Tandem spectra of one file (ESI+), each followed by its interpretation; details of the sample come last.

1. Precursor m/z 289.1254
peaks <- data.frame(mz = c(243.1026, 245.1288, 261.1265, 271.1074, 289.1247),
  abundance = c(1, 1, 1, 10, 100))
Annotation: Composition C11H22NaO7+; not identified further. Another ion of the same compound would help confirm this. RT = 3.0 min

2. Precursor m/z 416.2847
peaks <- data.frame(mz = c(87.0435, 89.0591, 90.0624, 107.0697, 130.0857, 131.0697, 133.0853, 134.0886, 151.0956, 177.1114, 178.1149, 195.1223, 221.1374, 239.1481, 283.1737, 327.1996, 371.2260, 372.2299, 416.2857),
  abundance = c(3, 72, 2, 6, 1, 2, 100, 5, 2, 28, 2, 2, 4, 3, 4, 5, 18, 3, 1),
  label = c(NA, "C4H9O2+", NA, "C4H11O3+", NA, NA, "C6H13O3+", NA, NA, "C8H17O4+", NA, NA, NA, NA, NA, "C14H31O8+ (C4H11NO lost)", "C16H35O9+ (C2H7N lost)", NA, "C18H42NO9+ precursor"))
Annotation: C18H42NO9+; most likely C18H38O9 as [M+NH4]+. No structure assigned. RT = 3.2 min.
Ranked candidates for C18H38O9 [M+NH4]+: 3,6,9,12,15,18,21,24-octaoxahexacosan-1-ol, CCOCCOCCOCCOCCOCCOCCOCCOCCO, p=0.41; none of these, p=0.59

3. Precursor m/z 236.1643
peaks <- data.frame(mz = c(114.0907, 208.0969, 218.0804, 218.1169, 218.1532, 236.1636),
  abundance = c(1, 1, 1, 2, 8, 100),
  label = c("C6H12NO+", NA, NA, NA, "C14H20NO+ (H2O lost)", "C14H22NO2+ precursor"))
Annotation: C14H22NO2+; most likely C14H21NO2 as [M+H]+. No structure assigned. RT = 3.3 min

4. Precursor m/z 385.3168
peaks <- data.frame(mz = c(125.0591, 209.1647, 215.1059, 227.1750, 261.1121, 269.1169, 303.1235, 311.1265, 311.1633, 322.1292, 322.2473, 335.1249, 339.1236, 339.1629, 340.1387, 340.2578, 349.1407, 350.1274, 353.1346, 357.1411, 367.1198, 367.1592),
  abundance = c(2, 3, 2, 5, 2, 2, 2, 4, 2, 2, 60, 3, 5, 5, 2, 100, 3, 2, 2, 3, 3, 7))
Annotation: Candidate ion formulas, none certain: C20H41N4O3+ (score 0.17, explains 41%). Mass differences fit C2H7N to 340.2578. RT = 3.4 min

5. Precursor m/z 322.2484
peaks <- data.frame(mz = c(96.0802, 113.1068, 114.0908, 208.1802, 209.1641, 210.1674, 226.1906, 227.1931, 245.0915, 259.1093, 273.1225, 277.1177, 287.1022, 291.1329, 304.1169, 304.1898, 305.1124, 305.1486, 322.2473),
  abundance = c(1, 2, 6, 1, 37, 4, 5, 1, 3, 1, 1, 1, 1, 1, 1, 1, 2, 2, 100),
  label = c(NA, "C6H13N2+", "C6H12NO+", NA, "C12H21N2O+", NA, "C12H24N3O+ (C6H8O lost)", NA, NA, NA, NA, NA, NA, NA, NA, NA, NA, NA, "C18H32N3O2+ precursor"))
Annotation: Tentative composition C18H32N3O2+. RT = 3.4 min

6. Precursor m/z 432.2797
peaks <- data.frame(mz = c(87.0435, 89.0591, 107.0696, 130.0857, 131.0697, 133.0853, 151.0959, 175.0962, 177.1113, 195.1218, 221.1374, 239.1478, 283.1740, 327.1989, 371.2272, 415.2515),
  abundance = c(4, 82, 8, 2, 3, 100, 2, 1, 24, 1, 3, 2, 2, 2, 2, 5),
  label = c("C4H7O2+", "C4H9O2+ (*CCOCCO)", "C4H11O3+ (*OCCOCCO)", NA, NA, "C6H13O3+ (*CCOCCOCCO)", NA, NA, "C8H17O4+ (*CCOCCOCCOCCO)", NA, NA, NA, NA, NA, NA, "C18H39O10+ (NH3 lost)"))
Annotation: [M+NH4]+ of C18H38O10, probably Nonaethylene glycol, OCCOCCOCCOCCOCCOCCOCCOCCOCCO. RT = 3.5 min.
Ranked candidates for C18H38O10 [M+NH4]+: Nonaethylene glycol, OCCOCCOCCOCCOCCOCCOCCOCCOCCO, p=0.88; none of these, p=0.12

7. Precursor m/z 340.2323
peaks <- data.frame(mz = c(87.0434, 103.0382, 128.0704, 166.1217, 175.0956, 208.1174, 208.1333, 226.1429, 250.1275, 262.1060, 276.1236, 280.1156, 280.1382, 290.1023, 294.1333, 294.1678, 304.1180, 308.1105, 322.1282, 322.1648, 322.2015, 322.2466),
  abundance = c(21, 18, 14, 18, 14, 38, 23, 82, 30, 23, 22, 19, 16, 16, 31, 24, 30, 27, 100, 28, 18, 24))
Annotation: Tentative composition C15H34NO7+. A better scan would help confirm this. RT = 3.6 min

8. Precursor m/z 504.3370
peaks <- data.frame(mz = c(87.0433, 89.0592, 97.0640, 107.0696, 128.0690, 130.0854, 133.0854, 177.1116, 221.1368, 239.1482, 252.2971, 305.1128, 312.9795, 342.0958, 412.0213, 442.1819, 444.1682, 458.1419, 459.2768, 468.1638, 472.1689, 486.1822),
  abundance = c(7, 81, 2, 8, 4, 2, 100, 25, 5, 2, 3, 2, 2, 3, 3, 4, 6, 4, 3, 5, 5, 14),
  label = c("C4H7O2+", "C4H9O2+", NA, "C4H11O3+", NA, NA, "C6H13O3+", "C8H17O4+", "C10H21O5+", NA, NA, NA, NA, NA, NA, NA, NA, NA, NA, NA, NA, NA))
Annotation: Tentatively CCOCCOCCOCCOCCOCCOCCOCCOCCOCCOCCO (C22H46O11, [M+NH4]+). Class: Organooxygen compounds. RT = 3.7 min.
Ranked candidates for C22H46O11 [M+NH4]+: CCOCCOCCOCCOCCOCCOCCOCCOCCOCCOCCO, p=0.61; OCCOCCOCCOCCOCCCCOCCOCCOCCOCCOCCO, p=0.03; none of these, p=0.36

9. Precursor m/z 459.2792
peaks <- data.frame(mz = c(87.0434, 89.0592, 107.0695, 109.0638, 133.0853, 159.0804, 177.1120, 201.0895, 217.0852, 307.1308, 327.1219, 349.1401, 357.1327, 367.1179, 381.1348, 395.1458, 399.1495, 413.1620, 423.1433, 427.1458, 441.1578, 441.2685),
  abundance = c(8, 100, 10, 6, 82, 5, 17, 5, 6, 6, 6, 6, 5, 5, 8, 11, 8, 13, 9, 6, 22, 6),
  label = c("C4H7O2+", "C4H9O2+ (*CCOCCO)", "C4H11O3+ (*OCCOCCO)", "C7H9O+", "C6H13O3+ (*CCOCCOCCO)", "C11H11O+", "C8H17O4+ (*CCOCCOCCOCCO)", "C13H13O2+", "C13H13O3+", NA, NA, NA, NA, NA, NA, NA, NA, NA, NA, NA, NA, "C20H41O10+ (H2O lost)"))
Annotation: [M+H]+ of C20H42O11, probably decaethylene glycol, OCCOCCOCCOCCOCCOCCOCCOCCOCCOCCO. RT = 3.7 min.
Ranked candidates for C20H42O11 [M+H]+: decaethylene glycol, OCCOCCOCCOCCOCCOCCOCCOCCOCCOCCO, p=0.83; none of these, p=0.17

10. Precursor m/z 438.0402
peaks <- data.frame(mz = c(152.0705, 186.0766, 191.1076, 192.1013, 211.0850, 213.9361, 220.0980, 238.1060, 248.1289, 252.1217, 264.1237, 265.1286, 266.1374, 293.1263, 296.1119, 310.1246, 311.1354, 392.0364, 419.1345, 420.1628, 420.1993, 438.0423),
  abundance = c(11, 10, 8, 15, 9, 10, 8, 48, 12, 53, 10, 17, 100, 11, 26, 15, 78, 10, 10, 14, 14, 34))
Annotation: By mass alone: 152.0705 C8H10NO2+. RT = 3.7 min

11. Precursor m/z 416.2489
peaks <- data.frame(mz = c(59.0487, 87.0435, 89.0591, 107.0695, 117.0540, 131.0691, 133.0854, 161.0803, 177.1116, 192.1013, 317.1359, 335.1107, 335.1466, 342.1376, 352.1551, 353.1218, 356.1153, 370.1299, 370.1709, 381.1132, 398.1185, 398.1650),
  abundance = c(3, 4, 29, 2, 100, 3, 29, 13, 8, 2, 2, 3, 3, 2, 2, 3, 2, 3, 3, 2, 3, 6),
  label = c(NA, NA, "C4H9O2+", NA, "C5H9O3+", NA, "C6H13O3+", "C7H13O4+", "C8H17O4+", NA, NA, NA, NA, NA, NA, NA, NA, NA, NA, NA, NA, NA))
Annotation: [M+NH4]+ of C17H34O10; a weak lead is COC(=O)COCCOCCOCCOCCOCCOCCOCCO or something close to it. RT = 3.9 min.
Ranked candidates for C17H34O10 [M+NH4]+: COC(=O)COCCOCCOCCOCCOCCOCCOCCO, p=0.42; none of these, p=0.58

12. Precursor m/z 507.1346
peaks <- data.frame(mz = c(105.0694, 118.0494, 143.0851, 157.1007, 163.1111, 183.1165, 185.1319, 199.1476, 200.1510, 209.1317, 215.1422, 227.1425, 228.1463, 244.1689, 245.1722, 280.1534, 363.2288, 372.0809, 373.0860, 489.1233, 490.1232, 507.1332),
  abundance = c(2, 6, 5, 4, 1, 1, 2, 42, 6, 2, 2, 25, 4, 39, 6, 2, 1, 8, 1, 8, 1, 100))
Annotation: Mass differences fit H2O to 489.1233. By mass alone: 157.1007 C12H13+, 143.0851 C11H11+, 118.0494 C4H8NO3+. RT = 4.0 min

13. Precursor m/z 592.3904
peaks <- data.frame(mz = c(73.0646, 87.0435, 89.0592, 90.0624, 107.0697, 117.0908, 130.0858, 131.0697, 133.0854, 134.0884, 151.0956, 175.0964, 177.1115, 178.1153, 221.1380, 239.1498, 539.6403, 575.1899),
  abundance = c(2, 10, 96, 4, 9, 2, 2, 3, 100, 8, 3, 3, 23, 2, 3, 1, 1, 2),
  label = c(NA, "C4H7O2+", "C4H9O2+", NA, "C4H11O3+", NA, NA, NA, "C6H13O3+", NA, NA, NA, "C8H17O4+", NA, NA, NA, NA, NA))
Annotation: C26H58NO13+; most likely C26H54O13 as [M+NH4]+. No structure assigned. Class: Organooxygen compounds. RT = 4.0 min.
Ranked candidates for C26H54O13 [M+NH4]+: CCOCCOCCOCCOCCOCCOCCOCCOCCOCCOCCOCCOCCO, p=0.43; OCCOCCOCCOCCOCCOCCCCOCCOCCOCCOCCOCCOCCO, p=0.05; none of these, p=0.52

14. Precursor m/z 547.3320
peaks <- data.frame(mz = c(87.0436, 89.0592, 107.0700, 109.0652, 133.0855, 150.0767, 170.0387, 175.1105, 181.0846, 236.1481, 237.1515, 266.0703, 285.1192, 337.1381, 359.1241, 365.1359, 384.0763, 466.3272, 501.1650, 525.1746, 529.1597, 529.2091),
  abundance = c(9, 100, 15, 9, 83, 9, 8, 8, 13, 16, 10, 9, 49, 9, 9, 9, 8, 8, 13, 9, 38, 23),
  label = c("C4H7O2+", "C4H9O2+ (*CCOCCO)", "C4H11O3+ (*OCCOCCO)", "C7H9O+", "C6H13O3+ (*CCOCCOCCO)", NA, NA, "C12H15O+", "C10H13O3+", NA, NA, NA, NA, NA, NA, NA, NA, NA, NA, NA, NA, NA))
Annotation: [M+H]+ of C24H50O13, probably dodecaethylene glycol, OCCOCCOCCOCCOCCOCCOCCOCCOCCOCCOCCOCCO. Class: Organooxygen compounds. RT = 4.0 min.
Ranked candidates for C24H50O13 [M+H]+: dodecaethylene glycol, OCCOCCOCCOCCOCCOCCOCCOCCOCCOCCOCCOCCO, p=0.83; none of these, p=0.17

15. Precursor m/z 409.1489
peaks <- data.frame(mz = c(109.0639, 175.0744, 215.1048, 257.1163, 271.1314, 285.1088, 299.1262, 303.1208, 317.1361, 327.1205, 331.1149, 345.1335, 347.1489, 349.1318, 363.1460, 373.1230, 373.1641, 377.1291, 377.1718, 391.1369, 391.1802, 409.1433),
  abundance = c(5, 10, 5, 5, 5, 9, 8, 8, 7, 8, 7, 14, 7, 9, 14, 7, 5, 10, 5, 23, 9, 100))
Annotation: Mass differences fit H2O to 391.1369. RT = 4.1 min

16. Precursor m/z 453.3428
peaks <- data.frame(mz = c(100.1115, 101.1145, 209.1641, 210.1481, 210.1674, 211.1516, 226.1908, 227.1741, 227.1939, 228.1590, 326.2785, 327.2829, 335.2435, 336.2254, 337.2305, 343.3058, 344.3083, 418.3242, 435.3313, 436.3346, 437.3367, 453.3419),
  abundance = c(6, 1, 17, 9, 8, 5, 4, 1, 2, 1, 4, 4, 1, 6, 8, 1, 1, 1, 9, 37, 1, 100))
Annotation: Composition C24H45N4O4+; not identified further. RT = 4.2 min

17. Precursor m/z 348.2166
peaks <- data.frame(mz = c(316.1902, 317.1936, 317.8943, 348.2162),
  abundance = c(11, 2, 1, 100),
  label = c("C19H26NO3+ (CH4O lost)", NA, NA, "C20H30NO4+ precursor"))
Annotation: Tentative composition C20H30NO4+. RT = 4.2 min

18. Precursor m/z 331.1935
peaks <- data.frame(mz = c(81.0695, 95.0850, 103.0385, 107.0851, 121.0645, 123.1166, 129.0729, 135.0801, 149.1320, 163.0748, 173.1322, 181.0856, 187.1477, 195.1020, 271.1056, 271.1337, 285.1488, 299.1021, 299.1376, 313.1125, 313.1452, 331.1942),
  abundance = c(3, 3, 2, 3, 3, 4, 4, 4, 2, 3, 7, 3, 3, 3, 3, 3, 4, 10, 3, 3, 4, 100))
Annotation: By mass alone: 173.1322 C13H17+, 149.1320 C11H17+, 123.1166 C9H15+, 121.0645 C8H9O+, 107.0851 C8H11+, 103.0385 C4H7O3+, 95.0850 C7H11+, 81.0695 C6H9+. RT = 4.3 min

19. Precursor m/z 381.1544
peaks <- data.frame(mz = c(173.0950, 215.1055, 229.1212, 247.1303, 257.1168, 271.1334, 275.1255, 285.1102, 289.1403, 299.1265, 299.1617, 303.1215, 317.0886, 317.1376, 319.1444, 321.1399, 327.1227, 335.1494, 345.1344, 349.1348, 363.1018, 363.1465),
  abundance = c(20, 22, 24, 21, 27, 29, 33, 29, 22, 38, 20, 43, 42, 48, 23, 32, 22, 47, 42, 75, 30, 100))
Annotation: Mass differences fit CH2O2 + H2O to 317.1376. RT = 4.3 min

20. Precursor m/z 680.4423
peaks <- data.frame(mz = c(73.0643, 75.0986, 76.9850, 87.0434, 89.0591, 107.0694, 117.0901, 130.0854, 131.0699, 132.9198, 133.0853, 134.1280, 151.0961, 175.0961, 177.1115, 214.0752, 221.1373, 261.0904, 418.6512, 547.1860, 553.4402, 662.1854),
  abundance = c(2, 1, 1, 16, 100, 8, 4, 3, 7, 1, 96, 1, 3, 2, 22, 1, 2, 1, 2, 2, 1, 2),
  label = c(NA, NA, NA, "C4H7O2+", "C4H9O2+", "C4H11O3+", NA, NA, "C6H11O3+", NA, "C6H13O3+", NA, NA, NA, "C8H17O4+", NA, NA, NA, NA, NA, NA, NA))
Annotation: C30H66NO15+; most likely C30H62O15 as [M+NH4]+. No structure assigned. RT = 4.3 min.
Ranked candidates for C30H62O15 [M+NH4]+: CCOCCOCCOCCOCCOCCOCCOCCOCCOCCOCCOCCOCCOCCOCCO, p=0.43; OCCOCCOCCOCCOCCOCCOCCCCOCCOCCOCCOCCOCCOCCOCCO, p=0.17; none of these, p=0.40

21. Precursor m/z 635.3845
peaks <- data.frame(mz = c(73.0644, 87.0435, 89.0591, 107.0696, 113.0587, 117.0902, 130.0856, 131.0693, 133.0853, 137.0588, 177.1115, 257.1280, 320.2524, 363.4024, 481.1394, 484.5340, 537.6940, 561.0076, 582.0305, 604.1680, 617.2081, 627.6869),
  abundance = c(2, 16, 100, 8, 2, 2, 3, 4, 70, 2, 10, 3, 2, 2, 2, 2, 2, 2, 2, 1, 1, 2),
  label = c(NA, "C4H7O2+", "C4H9O2+ (*CCOCCO)", "C4H11O3+ (*OCCOCCO)", NA, NA, NA, NA, "C6H13O3+ (*CCOCCOCCO)", NA, "C8H17O4+ (*CCOCCOCCOCCO)", NA, NA, NA, NA, NA, NA, NA, NA, NA, NA, NA))
Annotation: [M+H]+ of C28H58O15, probably HO-PEG14-OH, OCCOCCOCCOCCOCCOCCOCCOCCOCCOCCOCCOCCOCCOCCO. Class: Organooxygen compounds. RT = 4.3 min.
Ranked candidates for C28H58O15 [M+H]+: HO-PEG14-OH, OCCOCCOCCOCCOCCOCCOCCOCCOCCOCCOCCOCCOCCOCCO, p=0.71; none of these, p=0.29

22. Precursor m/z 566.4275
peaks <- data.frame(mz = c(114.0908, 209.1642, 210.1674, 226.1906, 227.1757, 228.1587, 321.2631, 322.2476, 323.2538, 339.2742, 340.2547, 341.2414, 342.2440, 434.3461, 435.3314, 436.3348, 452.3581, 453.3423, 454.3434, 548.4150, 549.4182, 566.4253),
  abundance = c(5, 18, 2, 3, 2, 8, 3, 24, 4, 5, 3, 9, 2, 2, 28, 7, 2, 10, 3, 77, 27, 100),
  label = c("C6H12NO+", "C12H21N2O+", NA, NA, NA, "C12H22NO3+", NA, "C18H32N3O2+", NA, "C18H35N4O2+", NA, "C18H33N2O4+", NA, NA, "C24H43N4O3+", NA, NA, "C24H45N4O4+", NA, "C30H54N5O4+ (H2O lost)", NA, "C30H56N5O5+ precursor"))
Annotation: C30H56N5O5+; most likely C30H55N5O5 as [M+H]+. No structure assigned. RT = 4.3 min.
Ranked candidates for C30H55N5O5 [M+H]+: O=C1CCCCCNC(=O)CCCCCNC(=O)CCCCCNC(=O)CCCCCNC(=O)CCCCCN1, p=0.45; none of these, p=0.55

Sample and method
Source given for the study: environmental samples
MS platform: LTQ Orbitrap Elite
Material: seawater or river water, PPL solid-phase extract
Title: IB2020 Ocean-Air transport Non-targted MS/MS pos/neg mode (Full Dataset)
